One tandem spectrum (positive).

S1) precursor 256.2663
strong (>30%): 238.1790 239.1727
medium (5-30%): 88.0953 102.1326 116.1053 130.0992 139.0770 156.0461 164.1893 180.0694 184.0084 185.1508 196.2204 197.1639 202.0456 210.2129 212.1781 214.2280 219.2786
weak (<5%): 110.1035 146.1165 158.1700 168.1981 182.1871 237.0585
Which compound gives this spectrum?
Ion formula probably C16H34NO+. This scan alone may not settle the call. Some main peaks are unassigned, so the spectrum may be mixed. Observed at 4466 s.

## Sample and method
Organism: Mus musculus
Mass spectrometer: LTQ Orbitrap Velos
Preparation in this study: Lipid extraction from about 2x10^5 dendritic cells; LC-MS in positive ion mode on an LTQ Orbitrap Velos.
Sample metadata: treatment: West Nile virus wild type (WNV-NY); time: 12 h; method: lipidomics, positive mode, LTQ Orbitrap Velos; material: dendritic cells
Project: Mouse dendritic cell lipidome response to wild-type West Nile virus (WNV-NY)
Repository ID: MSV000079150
